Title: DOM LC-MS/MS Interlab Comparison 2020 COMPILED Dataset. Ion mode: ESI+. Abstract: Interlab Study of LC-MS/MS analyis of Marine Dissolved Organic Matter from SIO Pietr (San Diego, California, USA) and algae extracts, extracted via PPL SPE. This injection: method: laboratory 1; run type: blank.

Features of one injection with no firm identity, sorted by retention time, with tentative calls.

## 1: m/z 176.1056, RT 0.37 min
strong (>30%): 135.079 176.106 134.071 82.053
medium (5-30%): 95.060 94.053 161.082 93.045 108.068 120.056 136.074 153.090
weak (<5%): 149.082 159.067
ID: By mass alone: 134.071 C7H8N3+, 120.056 C6H6N3+.

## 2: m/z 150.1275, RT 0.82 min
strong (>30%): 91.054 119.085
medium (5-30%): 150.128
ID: Ion formula C10H16N+; adduct and structure open. Likely class: Benzene and substituted derivatives.
Peak assignments: 91.054 = C7H7+ (C3H9N lost) | 119.085 = C9H11+ (CH5N lost) | 150.128 = C10H16N+ (precursor)

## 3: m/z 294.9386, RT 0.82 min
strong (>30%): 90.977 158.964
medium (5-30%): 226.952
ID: Likely inorganic or metal-containing ion.

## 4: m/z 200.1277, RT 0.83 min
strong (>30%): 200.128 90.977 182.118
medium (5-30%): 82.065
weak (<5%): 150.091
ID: Tentative composition C10H18NO3+.

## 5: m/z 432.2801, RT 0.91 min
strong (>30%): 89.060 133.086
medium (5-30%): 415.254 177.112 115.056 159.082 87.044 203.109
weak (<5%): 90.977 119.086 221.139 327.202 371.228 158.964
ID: [M+NH4]+ of C18H38O10, probably Nonaethylene glycol, OCCOCCOCCOCCOCCOCCOCCOCCOCCO. Likely class: Organooxygen compounds.
Possible structures for C18H38O10 [M+NH4]+ (probability): Nonaethylene glycol, OCCOCCOCCOCCOCCOCCOCCOCCOCCO, p=0.87 | none of these, p=0.13
Peak assignments: 87.044 = C4H7O2+ | 89.060 = C4H9O2+ | 133.086 = C6H13O3+ | 177.112 = C8H17O4+ | 415.254 = C18H39O10+ (NH3 lost)

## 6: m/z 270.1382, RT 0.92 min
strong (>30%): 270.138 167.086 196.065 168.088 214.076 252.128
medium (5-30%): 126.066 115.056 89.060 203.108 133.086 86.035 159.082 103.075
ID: C11H20N5OS+; most likely C11H19N5OS as [M+H]+. No structure assigned. Likely class: Triazines.
Possible structures for C11H19N5OS [M+H]+ (probability): CS(=O)c1nc(NC2CC2)nc(NC(C)(C)C)n1, p=0.28 | none of these, p=0.72
Peak assignments: 126.066 = C5H8N3O+ | 168.088 = C6H10N5O+ | 196.065 = C7H10N5S+ (C4H10O lost) | 214.076 = C7H12N5OS+ (C4H8 lost) | 252.128 = C11H18N5S+ (H2O lost) | 270.138 = C11H20N5OS+ (precursor)

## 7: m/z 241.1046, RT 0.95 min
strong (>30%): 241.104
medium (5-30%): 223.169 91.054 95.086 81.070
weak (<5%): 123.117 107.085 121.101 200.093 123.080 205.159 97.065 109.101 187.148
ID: By mass alone: 109.101 C8H13+, 95.086 C7H11+, 91.054 C7H7+, 81.070 C6H9+.

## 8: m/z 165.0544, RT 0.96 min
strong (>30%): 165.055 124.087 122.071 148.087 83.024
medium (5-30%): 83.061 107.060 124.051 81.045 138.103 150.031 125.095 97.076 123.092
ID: Tentative composition C9H9O3+. The call may need more than this one scan. Some main peaks are unassigned, so the spectrum may be mixed.

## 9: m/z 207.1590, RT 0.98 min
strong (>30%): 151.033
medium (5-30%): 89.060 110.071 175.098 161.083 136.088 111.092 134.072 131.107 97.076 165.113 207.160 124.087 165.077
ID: Tentative composition C10H23O4+. The call may need more than this one scan. Some main peaks are unassigned, so the spectrum may be mixed.

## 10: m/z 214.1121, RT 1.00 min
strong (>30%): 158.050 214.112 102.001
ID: C8H16N5S+; most likely C8H15N5S as [M+H]+. No structure assigned.
Possible structures for C8H15N5S [M+H]+ (probability): CSc1nc(N)nc(NC(C)(C)C)n1, p=0.30 | Simetryn, CCNc1nc(NCC)nc(SC)n1, p=0.19 | none of these, p=0.51

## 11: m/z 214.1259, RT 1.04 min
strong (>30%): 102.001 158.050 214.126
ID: [M+H]+ of C11H19NOS, probably Octhilinone, CCCCCCCCn1sccc1=O.
Possible structures for C11H19NOS [M+H]+ (probability): Octhilinone, CCCCCCCCn1sccc1=O, p=0.86 | none of these, p=0.14
Peak assignments: 102.001 = C3H4NOS+ | 214.126 = C11H20NOS+ (precursor)

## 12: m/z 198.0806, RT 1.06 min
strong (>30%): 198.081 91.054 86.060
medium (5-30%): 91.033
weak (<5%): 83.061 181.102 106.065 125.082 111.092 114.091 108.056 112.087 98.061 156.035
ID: Tentative composition C7H12N5S+. The call may need more than this one scan.
Possible structures for C7H11N5S [M+H]+ (probability): 2-N-cyclopropyl-6-methylsulfanyl-1,3,5-triazine-2,4-diamine, CSc1nc(N)nc(NC2CC2)n1, p=0.09 | 6-methylsulfanyl-2-N-prop-2-enyl-1,3,5-triazine-2,4-diamine, C=CCNc1nc(N)nc(SC)n1, p=0.07 | none of these, p=0.84
Peak assignments: 83.061 = C4H7N2+ | 91.033 = C2H7N2S+ | 198.081 = C7H12N5S+ (precursor)

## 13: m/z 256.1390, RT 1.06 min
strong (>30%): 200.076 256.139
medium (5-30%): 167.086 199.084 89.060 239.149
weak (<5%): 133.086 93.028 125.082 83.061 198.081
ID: Losses from the precursor: C4H8 to 200.076. By mass alone: 89.060 C4H9O2+.

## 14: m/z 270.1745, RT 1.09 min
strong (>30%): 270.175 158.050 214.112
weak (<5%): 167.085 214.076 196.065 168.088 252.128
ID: C12H24N5S+; most likely C12H23N5S as [M+H]+. No structure assigned.
Possible structures for C12H23N5S [M+H]+ (probability): CSc1nc(NCC(C)C)nc(NCC(C)C)n1, p=0.08 | CSc1nc(NC(C)(C)C)nc(NC(C)(C)C)n1, p=0.07 | none of these, p=0.85
Peak assignments: 214.112 = C8H16N5S+ (C4H8 lost) | 270.175 = C12H24N5S+ (precursor)

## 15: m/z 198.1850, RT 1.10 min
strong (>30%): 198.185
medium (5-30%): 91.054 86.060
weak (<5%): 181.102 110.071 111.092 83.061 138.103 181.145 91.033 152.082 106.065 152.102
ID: Tentative composition C12H24NO+. The call may need more than this one scan.
Peak assignments: 86.060 = C4H8NO+ | 91.054 = C7H7+ | 198.185 = C12H24NO+ (precursor)

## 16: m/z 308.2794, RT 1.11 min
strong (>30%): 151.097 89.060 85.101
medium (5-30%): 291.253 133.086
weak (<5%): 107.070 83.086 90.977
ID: Tentatively 2-[2-(2-decoxyethoxy)ethoxy]ethanol, CCCCCCCCCCOCCOCCOCCO or a related isomer (C16H34O4, [M+NH4]+). Likely class: Organooxygen compounds.
Possible structures for C16H34O4 [M+NH4]+ (probability): 2-[2-(2-decoxyethoxy)ethoxy]ethanol, CCCCCCCCCCOCCOCCOCCO, p=0.34 | 2-[2-[2-(8-methylnonoxy)ethoxy]ethoxy]ethanol, CC(C)CCCCCCCOCCOCCOCCO, p=0.11 | none of these, p=0.55
Peak assignments: 85.101 = C6H13+ | 107.070 = C4H11O3+ | 151.097 = C6H15O4+ | 291.253 = C16H35O4+ (NH3 lost)

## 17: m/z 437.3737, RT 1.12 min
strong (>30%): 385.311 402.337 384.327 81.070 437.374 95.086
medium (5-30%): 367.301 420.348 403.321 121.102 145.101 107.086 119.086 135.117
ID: Losses from the precursor: NH3 to 420.348, H2O + NH3 to 402.337. Ranked ion formulas (unconfirmed): C26H49N2O3+ (score 0.96, explains 80%). If right, neutral C26H48N2O3, [M+H]+. Assuming C26H49N2O3+: peaks explained: 420.348 C26H46NO3+, 402.337 C26H44NO2+, 384.327 C26H42NO+, 145.101 C11H13+, 135.117 C10H15+, 121.102 C9H13+, 119.086 C9H11+, 107.086 C8H11+, 95.086 C7H11+, 81.070 C6H9+.

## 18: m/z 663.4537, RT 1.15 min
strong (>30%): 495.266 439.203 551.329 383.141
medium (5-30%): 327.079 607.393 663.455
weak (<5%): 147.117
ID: [M+H]+ of C42H63O4P, probably Tris(2,4-di-tert-butylphenyl)phosphate, CC(C)(C)c1ccc(OP(=O)(Oc2ccc(C(C)(C)C)cc2C(C)(C)C)Oc2ccc(C(C)(C)C)cc2C(C)(C)C)c(C(C)(C)C)c1. Likely class: Organic phosphoric acids and derivatives.
Possible structures for C42H63O4P [M+H]+ (probability): Tris(2,4-di-tert-butylphenyl)phosphate, CC(C)(C)c1ccc(OP(=O)(Oc2ccc(C(C)(C)C)cc2C(C)(C)C)Oc2ccc(C(C)(C)C)cc2C(C)(C)C)c(C(C)(C)C)c1, p=0.77 | tris(3,5-ditert-butylphenyl) phosphate, CC(C)(C)c1cc(OP(=O)(Oc2cc(C(C)(C)C)cc(C(C)(C)C)c2)Oc2cc(C(C)(C)C)cc(C(C)(C)C)c2)cc(C(C)(C)C)c1, p=0.04 | none of these, p=0.19
Peak assignments: 383.141 = C22H24O4P+ | 439.203 = C26H32O4P+ | 495.266 = C30H40O4P+ | 551.329 = C34H48O4P+ | 607.393 = C38H56O4P+ (C4H8 lost) | 663.455 = C42H64O4P+ (precursor)

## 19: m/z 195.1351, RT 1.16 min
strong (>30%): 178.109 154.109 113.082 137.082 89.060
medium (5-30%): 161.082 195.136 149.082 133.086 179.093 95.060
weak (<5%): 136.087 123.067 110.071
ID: Tentative composition C8H15N6+.
Peak assignments: 95.060 = C5H7N2+ | 110.071 = C5H8N3+ (C3H7N3 lost) | 113.082 = C4H9N4+ (C4H6N2 lost) | 123.067 = C5H7N4+ (C3H8N2 lost) | 136.087 = C7H10N3+ (CH5N3 lost) | 137.082 = C6H9N4+ (C2H6N2 lost) | 149.082 = C7H9N4+ (CH6N2 lost) | 154.109 = C6H12N5+ (C2H3N lost) | 178.109 = C8H12N5+ (NH3 lost) | 195.136 = C8H15N6+ (precursor)

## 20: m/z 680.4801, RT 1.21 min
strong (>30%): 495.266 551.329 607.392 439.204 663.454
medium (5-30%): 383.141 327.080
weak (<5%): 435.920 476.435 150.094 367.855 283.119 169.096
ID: [M+NH4]+ of C42H63O4P, probably Tris(2,4-di-tert-butylphenyl)phosphate, CC(C)(C)c1ccc(OP(=O)(Oc2ccc(C(C)(C)C)cc2C(C)(C)C)Oc2ccc(C(C)(C)C)cc2C(C)(C)C)c(C(C)(C)C)c1. Likely class: Organic phosphoric acids and derivatives.
Possible structures for C42H63O4P [M+NH4]+ (probability): Tris(2,4-di-tert-butylphenyl)phosphate, CC(C)(C)c1ccc(OP(=O)(Oc2ccc(C(C)(C)C)cc2C(C)(C)C)Oc2ccc(C(C)(C)C)cc2C(C)(C)C)c(C(C)(C)C)c1, p=0.84 | none of these, p=0.16
Peak assignments: 383.141 = C22H24O4P+ | 439.204 = C26H32O4P+ | 495.266 = C30H40O4P+ | 551.329 = C34H48O4P+ | 607.392 = C38H56O4P+ (C4H11N lost) | 663.454 = C42H64O4P+ (NH3 lost)

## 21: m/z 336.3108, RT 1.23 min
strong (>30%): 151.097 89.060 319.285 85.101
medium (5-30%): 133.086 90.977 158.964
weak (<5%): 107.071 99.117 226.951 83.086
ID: Likely Triethylene Glycol Monododecyl Ether, CCCCCCCCCCCCOCCOCCOCCO or a close isomer (C18H38O4, [M+NH4]+). Likely class: Organooxygen compounds.
Possible structures for C18H38O4 [M+NH4]+ (probability): Triethylene Glycol Monododecyl Ether, CCCCCCCCCCCCOCCOCCOCCO, p=0.72 | 2-[2-[2-(10-methylundecoxy)ethoxy]ethoxy]ethanol, CC(C)CCCCCCCCCOCCOCCOCCO, p=0.06 | 2-[2-[2-(3-methylundecoxy)ethoxy]ethoxy]ethanol, CCCCCCCCC(C)CCOCCOCCOCCO, p=0.05 | 2-[2-[2-(9-methylundecoxy)ethoxy]ethoxy]ethanol, CCC(C)CCCCCCCCOCCOCCOCCO, p=0.04 | 2-[2-[2-(5-methylundecoxy)ethoxy]ethoxy]ethanol, CCCCCCC(C)CCCCOCCOCCOCCO, p=0.03 | none of these, p=0.10
Peak assignments: 85.101 = C6H13+ | 99.117 = C7H15+ | 107.071 = C4H11O3+ | 151.097 = C6H15O4+ | 319.285 = C18H39O4+ (NH3 lost)

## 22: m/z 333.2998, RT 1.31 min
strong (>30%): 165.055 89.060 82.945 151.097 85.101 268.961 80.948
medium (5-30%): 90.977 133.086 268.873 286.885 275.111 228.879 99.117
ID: C19H41O4+; most likely C19H40O4 as [M+H]+. No structure assigned.

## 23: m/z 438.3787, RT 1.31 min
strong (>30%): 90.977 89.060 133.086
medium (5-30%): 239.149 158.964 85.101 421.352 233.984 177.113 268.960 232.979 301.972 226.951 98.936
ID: C23H52NO6+; most likely C23H48O6 as [M+NH4]+. No structure assigned.
Possible structures for C23H48O6 [M+NH4]+ (probability): 2-[2-[2-[2-(2-tridecoxyethoxy)ethoxy]ethoxy]ethoxy]ethanol, CCCCCCCCCCCCCOCCOCCOCCOCCOCCO, p=0.13 | none of these, p=0.87
Peak assignments: 85.101 = C6H13+ | 239.149 = C10H23O6+ | 421.352 = C23H49O6+ (NH3 lost)

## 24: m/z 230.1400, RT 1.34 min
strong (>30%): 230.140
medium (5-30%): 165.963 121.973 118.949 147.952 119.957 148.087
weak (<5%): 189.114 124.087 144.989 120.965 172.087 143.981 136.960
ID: Tentative composition C12H16N5+. The call may need more than this one scan.

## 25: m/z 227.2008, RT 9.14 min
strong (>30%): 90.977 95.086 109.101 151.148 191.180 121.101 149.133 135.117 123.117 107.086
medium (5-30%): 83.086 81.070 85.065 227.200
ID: C14H27O2+; most likely C14H26O2 as [M+H]+. No structure assigned.
Peak assignments: 81.070 = C6H9+ | 83.086 = C6H11+ | 85.065 = C5H9O+ | 95.086 = C7H11+ | 107.086 = C8H11+ | 109.101 = C8H13+ | 121.101 = C9H13+ | 123.117 = C9H15+ | 149.133 = C11H17+ (C3H10O2 lost) | 151.148 = C11H19+ (C3H8O2 lost) | 191.180 = C14H23+ (2 H2O lost) | 227.200 = C14H27O2+ (precursor)
